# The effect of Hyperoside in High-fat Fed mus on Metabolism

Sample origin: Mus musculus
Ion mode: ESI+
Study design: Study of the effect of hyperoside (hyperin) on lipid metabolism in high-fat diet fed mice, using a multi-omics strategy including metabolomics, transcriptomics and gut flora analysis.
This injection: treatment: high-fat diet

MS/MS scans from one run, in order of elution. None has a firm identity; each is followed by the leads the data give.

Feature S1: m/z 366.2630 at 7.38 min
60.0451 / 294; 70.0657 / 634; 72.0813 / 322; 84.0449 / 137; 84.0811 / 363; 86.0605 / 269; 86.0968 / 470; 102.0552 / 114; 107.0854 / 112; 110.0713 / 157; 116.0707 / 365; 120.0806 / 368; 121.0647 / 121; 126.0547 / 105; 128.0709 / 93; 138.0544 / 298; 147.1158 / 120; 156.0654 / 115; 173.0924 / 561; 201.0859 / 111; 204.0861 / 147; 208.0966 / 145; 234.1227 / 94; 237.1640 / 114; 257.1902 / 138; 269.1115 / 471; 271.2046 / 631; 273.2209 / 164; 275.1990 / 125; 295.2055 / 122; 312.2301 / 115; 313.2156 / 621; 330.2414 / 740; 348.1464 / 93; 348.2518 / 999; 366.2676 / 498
The ion is C21H36NO4+.
Peaks: 60.0451 C2H6NO+; 70.0657 C4H8N+; 72.0813 C4H10N+; 84.0449 C4H6NO+; 84.0811 C5H10N+; 86.0605 C4H8NO+; 86.0968 C5H12N+; 102.0552 C4H8NO2+; 107.0854 C8H11+; 116.0707 C5H10NO2+; 120.0806 C8H10N+; 121.0647 C8H9O+; 126.0547 C6H8NO2+; 128.0709 C6H10NO2+; 138.0544 C7H8NO2+; 147.1158 C11H15+; 156.0654 C7H10NO3+; 208.0966 C11H14NO3+; 237.1640 C18H21+; 257.1902 C18H25O+; 271.2046 C19H27O+ (loss of C2H9NO3); 273.2209 C19H29O+ (loss of C2H7NO3); 295.2055 C21H27O+ (loss of H9NO3); 313.2156 C21H29O2+ (loss of 2 H2O + NH3); 366.2676 C21H36NO4+ precursor

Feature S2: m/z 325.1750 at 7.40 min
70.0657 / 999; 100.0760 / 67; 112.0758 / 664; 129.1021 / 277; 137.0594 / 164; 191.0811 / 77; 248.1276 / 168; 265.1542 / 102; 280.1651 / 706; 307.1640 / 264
Best ion formula, uncertain: C16H25N2O5+.
Peaks: 70.0657 C4H8N+; 100.0760 C5H10NO+; 112.0758 C6H10NO+; 129.1021 C6H13N2O+; 137.0594 C8H9O2+; 191.0811 C10H11N2O2+; 248.1276 C14H18NO3+ (loss of C2H7NO2); 265.1542 C14H21N2O3+ (loss of C2H4O2); 307.1640 C16H23N2O4+ (loss of H2O)

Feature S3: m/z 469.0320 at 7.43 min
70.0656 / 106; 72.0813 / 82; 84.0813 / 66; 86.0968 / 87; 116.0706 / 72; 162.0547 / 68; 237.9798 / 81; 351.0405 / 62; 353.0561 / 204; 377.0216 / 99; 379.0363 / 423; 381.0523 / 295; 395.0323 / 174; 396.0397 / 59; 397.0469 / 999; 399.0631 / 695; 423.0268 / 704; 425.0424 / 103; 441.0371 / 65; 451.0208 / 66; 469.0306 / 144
Mass differences fit CO2 to 425.0424, CH2O2 to 423.0268, C2H2O3 to 395.0323. Small ions: 116.0706 C5H10NO2+, 86.0968 C5H12N+. No formula scored well. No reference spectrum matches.

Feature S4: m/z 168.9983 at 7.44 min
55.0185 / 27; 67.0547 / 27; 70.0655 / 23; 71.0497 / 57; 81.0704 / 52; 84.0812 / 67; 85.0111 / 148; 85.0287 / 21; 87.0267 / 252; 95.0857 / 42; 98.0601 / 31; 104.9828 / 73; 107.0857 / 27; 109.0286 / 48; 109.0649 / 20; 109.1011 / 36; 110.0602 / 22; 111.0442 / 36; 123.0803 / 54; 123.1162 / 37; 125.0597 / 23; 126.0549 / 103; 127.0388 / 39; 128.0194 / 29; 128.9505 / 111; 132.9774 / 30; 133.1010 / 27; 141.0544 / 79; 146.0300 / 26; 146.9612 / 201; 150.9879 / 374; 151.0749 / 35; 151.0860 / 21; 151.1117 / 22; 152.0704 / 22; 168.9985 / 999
Mass differences fit H2O to 150.9879, CH2O2 + H2O to 104.9828. No formula scored well. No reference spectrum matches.

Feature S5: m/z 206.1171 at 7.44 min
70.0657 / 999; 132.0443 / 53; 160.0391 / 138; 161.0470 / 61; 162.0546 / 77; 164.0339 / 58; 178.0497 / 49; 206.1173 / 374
C12H16NO2+; most likely C12H15NO2 as [M+H]+. No structure assigned.
Structure candidates for C12H15NO2 [M+H]+, most likely first: (3-methylphenyl) pyrrolidine-2-carboxylate, Cc1cccc(OC(=O)C2CCCN2)c1 (38%); (4-methylphenyl) pyrrolidine-2-carboxylate, Cc1ccc(OC(=O)C2CCCN2)cc1 (8%); none of these (54%)
Peaks: 70.0657 C4H8N+; 132.0443 C8H6NO+ (loss of C4H10O); 162.0546 C9H8NO2+ (loss of C3H8); 206.1173 C12H16NO2+ precursor

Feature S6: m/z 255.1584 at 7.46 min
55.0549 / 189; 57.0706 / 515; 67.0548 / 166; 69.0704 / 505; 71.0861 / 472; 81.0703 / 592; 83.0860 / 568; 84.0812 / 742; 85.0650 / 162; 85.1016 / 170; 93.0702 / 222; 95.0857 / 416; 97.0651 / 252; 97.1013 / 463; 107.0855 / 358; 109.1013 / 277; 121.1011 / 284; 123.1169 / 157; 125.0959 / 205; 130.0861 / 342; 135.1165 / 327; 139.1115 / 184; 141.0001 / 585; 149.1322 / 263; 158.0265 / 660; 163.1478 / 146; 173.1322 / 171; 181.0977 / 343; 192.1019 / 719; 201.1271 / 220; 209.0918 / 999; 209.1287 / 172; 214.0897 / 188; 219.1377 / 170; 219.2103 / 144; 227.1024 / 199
Mass differences fit 2 H2O to 219.1377, 3 H2O to 201.1271, C5H8O4 to 123.1169, C6H10O4 to 109.1013. Small ions: 163.1478 C12H19+, 149.1322 C11H17+, 139.1115 C9H15O+, 135.1165 C10H15+, 125.0959 C8H13O+, 123.1169 C9H15+, 121.1011 C9H13+, 109.1013 C8H13+, 107.0855 C8H11+, 97.1013 C7H13+, 97.0651 C6H9O+, 95.0857 C7H11+, 93.0702 C7H9+, 85.1016 C6H13+, 85.0650 C5H9O+, 84.0812 C5H10N+, 81.0703 C6H9+. No formula scored well. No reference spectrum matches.

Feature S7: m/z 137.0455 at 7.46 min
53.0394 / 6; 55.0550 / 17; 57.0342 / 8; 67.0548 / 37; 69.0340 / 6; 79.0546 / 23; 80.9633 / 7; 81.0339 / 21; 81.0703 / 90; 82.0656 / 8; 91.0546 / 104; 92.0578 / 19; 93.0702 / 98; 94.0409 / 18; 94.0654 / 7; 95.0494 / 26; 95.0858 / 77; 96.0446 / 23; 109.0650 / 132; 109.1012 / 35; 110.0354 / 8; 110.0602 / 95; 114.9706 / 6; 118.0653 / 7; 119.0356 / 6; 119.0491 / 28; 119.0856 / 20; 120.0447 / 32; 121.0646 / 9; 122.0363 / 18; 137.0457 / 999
The ion is C5H5N4O+.

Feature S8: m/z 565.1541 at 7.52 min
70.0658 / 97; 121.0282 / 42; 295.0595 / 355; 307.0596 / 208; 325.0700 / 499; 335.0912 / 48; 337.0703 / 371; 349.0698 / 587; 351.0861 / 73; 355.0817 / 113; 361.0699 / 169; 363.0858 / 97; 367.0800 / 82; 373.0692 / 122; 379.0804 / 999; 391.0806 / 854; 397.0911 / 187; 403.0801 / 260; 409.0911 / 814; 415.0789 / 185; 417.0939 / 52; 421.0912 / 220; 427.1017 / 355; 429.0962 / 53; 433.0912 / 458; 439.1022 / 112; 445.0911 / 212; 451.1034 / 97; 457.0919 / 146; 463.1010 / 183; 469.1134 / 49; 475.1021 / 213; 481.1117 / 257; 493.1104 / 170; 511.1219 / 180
The ion is C26H29O14+. Likely class: Flavonoids.
Peaks: 121.0282 C7H5O2+; 295.0595 C17H11O5+; 307.0596 C18H11O5+; 325.0700 C18H13O6+; 335.0912 C20H15O5+; 337.0703 C19H13O6+; 351.0861 C20H15O6+; 355.0817 C19H15O7+; 367.0800 C20H15O7+; 397.0911 C21H17O8+; 403.0801 C23H15O7+; 421.0912 C23H17O8+; 427.1017 C22H19O9+; 429.0962 C25H17O7+; 433.0912 C24H17O8+; 439.1022 C23H19O9+; 445.0911 C25H17O8+; 451.1034 C24H19O9+; 463.1010 C25H19O9+; 469.1134 C24H21O10+ (loss of C2H8O4); 475.1021 C26H19O9+ (loss of H10O5); 481.1117 C25H21O10+ (loss of CH8O4); 511.1219 C26H23O11+ (loss of 3 H2O)

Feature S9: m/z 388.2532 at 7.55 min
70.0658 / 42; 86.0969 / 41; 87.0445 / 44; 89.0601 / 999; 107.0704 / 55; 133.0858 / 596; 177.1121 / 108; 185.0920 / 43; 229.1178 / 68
Likely Octaethylene glycol, OCCOCCOCCOCCOCCOCCOCCOCCO (C16H34O9, [M+NH4]+). Likely class: Organooxygen compounds.
Structure candidates for C16H34O9 [M+NH4]+, most likely first: Octaethylene glycol, OCCOCCOCCOCCOCCOCCOCCOCCO (88%); none of these (12%)
Peaks: 87.0445 C4H7O2+; 89.0601 C4H9O2+ (*CCOCCO); 107.0704 C4H11O3+ (*OCCOCCO); 133.0858 C6H13O3+ (*CCOCCOCCO); 177.1121 C8H17O4+ (*CCOCCOCCOCCO)

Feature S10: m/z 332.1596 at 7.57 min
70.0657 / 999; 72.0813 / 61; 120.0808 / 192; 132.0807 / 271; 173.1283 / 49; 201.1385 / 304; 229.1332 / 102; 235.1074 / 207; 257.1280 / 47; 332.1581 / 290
Small ions: 132.0807 C9H10N+, 120.0808 C8H10N+. No formula scored well. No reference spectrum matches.

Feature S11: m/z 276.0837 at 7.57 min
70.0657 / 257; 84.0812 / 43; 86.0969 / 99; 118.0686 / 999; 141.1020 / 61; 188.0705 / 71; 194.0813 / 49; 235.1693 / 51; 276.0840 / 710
The ion is C12H15NNaO5+. Another ion of the same compound would help confirm this. Much of the strong signal is not assigned to this ion.

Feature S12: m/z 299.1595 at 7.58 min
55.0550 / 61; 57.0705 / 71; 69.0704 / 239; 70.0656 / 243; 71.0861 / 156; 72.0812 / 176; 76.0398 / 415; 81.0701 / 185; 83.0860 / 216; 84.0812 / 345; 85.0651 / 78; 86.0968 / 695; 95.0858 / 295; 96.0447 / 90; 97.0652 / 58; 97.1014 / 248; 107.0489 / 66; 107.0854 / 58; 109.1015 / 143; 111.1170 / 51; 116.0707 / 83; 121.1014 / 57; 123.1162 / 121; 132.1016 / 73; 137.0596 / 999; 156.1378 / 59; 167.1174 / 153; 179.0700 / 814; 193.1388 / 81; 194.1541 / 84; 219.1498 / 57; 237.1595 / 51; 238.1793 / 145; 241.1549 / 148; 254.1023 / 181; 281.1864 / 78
Best ion formula, uncertain: C14H23N2O5+. The call may need more than this one scan.
Peaks: 55.0550 C4H7+; 57.0705 C4H9+; 69.0704 C5H9+; 70.0656 C4H8N+; 71.0861 C5H11+; 72.0812 C4H10N+; 76.0398 C2H6NO2+; 81.0701 C6H9+; 83.0860 C6H11+; 84.0812 C5H10N+; 85.0651 C5H9O+; 86.0968 C5H12N+; 95.0858 C7H11+; 96.0447 C5H6NO+; 97.0652 C6H9O+; 97.1014 C7H13+; 107.0489 C7H7O+; 107.0854 C8H11+; 109.1015 C8H13+; 111.1170 C8H15+; 116.0707 C5H10NO2+; 121.1014 C9H13+; 123.1162 C9H15+; 132.1016 C6H14NO2+; 137.0596 C8H9O2+; 156.1378 C9H18NO+; 167.1174 C9H15N2O+; 179.0700 C10H11O3+; 194.1541 C12H20NO+; 219.1498 C13H19N2O+ (loss of CH4O4); 237.1595 C13H21N2O2+ (loss of CH2O3); 241.1549 C12H21N2O3+ (loss of C2H2O2); 254.1023 C12H16NO5+ (loss of C2H7N)

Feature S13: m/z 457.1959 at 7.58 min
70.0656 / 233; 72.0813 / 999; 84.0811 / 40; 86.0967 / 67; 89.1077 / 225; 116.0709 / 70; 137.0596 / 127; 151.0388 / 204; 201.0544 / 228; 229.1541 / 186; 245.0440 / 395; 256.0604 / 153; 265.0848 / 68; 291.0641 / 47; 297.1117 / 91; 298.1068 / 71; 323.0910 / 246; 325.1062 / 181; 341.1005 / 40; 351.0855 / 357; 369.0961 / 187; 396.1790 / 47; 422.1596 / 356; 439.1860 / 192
C24H29N2O7+; most likely C24H28N2O7 as [M+H]+. No structure assigned.
Peaks: 70.0656 C4H8N+; 72.0813 C4H10N+; 84.0811 C5H10N+; 86.0967 C5H12N+; 89.1077 C4H13N2+; 116.0709 C5H10NO2+; 137.0596 C8H9O2+; 151.0388 C8H7O3+; 201.0544 C12H9O3+; 229.1541 C11H21N2O3+; 245.0440 C13H9O5+; 256.0604 C14H10NO4+; 265.0848 C17H13O3+; 297.1117 C18H17O4+; 298.1068 C17H16NO4+; 323.0910 C19H15O5+; 325.1062 C19H17O5+; 369.0961 C20H17O7+ (loss of C4H12N2); 422.1596 C24H24NO6+ (loss of H2O + NH3); 439.1860 C24H27N2O6+ (loss of H2O)

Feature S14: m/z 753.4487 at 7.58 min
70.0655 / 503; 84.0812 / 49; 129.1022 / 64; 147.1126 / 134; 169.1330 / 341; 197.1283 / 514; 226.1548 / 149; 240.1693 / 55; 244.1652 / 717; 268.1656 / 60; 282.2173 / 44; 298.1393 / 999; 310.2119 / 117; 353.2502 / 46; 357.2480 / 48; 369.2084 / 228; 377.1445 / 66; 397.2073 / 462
Small ions: 169.1330 C9H17N2O+, 147.1126 C6H15N2O2+, 129.1022 C6H13N2O+, 70.0655 C4H8N+. No formula scored well. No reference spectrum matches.

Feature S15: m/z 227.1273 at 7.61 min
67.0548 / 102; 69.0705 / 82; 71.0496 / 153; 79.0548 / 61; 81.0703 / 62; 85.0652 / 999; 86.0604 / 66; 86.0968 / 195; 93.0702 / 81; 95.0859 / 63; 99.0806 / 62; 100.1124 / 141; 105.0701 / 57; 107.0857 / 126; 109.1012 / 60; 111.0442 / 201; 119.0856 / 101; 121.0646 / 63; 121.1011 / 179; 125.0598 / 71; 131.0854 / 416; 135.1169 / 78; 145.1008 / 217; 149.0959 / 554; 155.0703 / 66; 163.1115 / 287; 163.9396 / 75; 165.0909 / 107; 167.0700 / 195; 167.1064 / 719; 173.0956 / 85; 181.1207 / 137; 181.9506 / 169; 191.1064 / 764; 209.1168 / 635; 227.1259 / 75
Mass differences fit H2O to 209.1168, 2 H2O to 191.1064, C2H4O2 to 167.1064, CH2O2 + H2O to 163.1115. Small ions: 165.0909 C10H13O2+, 163.1115 C11H15O+, 155.0703 C8H11O3+, 149.0959 C10H13O+, 135.1169 C10H15+, 125.0598 C7H9O2+, 121.1011 C9H13+, 121.0646 C8H9O+, 119.0856 C9H11+, 111.0442 C6H7O2+, 109.1012 C8H13+, 107.0857 C8H11+, 105.0701 C8H9+, 99.0806 C6H11O+, 95.0859 C7H11+, 93.0702 C7H9+, 86.0968 C5H12N+, 85.0652 C5H9O+, 81.0703 C6H9+. No formula scored well. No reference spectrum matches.

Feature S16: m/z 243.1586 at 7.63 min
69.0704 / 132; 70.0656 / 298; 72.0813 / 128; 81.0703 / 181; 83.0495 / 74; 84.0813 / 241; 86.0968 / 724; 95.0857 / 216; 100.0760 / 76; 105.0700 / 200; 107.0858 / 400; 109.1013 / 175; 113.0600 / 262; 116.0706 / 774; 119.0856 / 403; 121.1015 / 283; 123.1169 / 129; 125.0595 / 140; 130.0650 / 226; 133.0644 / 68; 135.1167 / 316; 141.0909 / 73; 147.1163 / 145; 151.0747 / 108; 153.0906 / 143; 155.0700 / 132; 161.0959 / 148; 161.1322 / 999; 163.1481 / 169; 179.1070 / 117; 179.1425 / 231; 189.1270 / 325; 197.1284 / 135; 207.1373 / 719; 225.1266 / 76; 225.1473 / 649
Mass differences fit 2 H2O to 207.1373, 3 H2O to 189.1270, CH2O2 + H2O to 179.1425. Small ions: 163.1481 C12H19+, 155.0700 C8H11O3+, 141.0909 C8H13O2+, 135.1167 C10H15+, 130.0650 C9H8N+, 125.0595 C7H9O2+, 123.1169 C9H15+, 121.1015 C9H13+, 113.0600 C6H9O2+, 109.1013 C8H13+, 107.0858 C8H11+, 95.0857 C7H11+, 86.0968 C5H12N+, 83.0495 C5H7O+, 81.0703 C6H9+. No formula scored well. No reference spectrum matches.
